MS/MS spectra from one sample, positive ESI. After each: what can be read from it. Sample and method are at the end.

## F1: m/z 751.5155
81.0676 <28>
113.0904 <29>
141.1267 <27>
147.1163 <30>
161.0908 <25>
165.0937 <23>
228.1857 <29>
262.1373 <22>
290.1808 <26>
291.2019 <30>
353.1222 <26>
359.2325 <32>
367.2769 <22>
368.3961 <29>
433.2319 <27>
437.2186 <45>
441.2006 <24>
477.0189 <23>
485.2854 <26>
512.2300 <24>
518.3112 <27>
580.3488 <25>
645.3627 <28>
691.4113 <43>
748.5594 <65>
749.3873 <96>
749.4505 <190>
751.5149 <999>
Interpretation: Small ions: 161.0908 C6H13N2O3+, 147.1163 C11H15+. Retention 6.6 min.

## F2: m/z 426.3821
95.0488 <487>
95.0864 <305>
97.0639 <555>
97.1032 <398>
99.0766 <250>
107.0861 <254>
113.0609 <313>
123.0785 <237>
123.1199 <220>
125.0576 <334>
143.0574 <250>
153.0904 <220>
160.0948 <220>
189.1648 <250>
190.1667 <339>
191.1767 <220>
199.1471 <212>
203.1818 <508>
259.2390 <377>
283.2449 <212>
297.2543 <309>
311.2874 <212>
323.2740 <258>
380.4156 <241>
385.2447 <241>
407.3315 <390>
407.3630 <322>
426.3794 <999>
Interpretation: Small ions: 107.0861 C8H11+, 95.0864 C7H11+. Retention 7.9 min.

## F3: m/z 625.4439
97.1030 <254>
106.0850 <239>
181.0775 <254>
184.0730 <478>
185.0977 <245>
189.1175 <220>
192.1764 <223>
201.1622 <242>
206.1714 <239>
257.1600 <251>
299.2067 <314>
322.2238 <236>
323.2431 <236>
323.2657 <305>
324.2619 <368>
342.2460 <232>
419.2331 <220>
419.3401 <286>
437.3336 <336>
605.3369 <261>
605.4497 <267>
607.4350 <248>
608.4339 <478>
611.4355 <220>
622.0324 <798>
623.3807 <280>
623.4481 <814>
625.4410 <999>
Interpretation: Losses from the precursor: H2O to 607.4350. Small ions: 106.0850 C4H12NO2+. Retention 7.7 min.

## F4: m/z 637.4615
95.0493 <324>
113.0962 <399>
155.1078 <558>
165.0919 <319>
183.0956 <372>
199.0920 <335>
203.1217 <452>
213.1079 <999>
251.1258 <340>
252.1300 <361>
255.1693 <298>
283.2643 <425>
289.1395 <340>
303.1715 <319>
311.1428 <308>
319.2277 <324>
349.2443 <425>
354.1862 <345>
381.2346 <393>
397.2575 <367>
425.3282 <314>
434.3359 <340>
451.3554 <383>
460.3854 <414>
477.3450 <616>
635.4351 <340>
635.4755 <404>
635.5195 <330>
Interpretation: No confident match or formula. Retention 8.4 min.

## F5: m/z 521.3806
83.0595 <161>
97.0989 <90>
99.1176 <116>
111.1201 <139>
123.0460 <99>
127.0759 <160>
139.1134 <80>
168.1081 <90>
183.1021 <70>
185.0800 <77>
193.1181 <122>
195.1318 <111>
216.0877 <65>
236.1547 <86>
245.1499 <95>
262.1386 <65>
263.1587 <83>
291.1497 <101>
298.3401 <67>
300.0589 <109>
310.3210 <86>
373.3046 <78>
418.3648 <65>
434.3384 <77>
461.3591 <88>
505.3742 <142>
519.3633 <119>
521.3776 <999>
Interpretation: Losses from the precursor: C2H4O2 to 461.3591. Small ions: 127.0759 C7H11O2+, 99.1176 C7H15+. Retention 8.7 min.

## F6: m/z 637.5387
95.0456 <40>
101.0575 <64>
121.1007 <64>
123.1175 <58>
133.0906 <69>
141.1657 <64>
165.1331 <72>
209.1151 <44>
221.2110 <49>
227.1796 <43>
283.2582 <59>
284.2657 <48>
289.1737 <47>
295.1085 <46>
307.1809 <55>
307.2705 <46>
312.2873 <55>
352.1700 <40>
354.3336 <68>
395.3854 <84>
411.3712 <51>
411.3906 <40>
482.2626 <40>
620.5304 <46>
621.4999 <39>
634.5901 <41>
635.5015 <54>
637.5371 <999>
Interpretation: Small ions: 123.1175 C9H15+, 121.1007 C9H13+. Retention 9.4 min.

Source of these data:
Acquired on: maXis
Sample metadata: run type: blank
Project: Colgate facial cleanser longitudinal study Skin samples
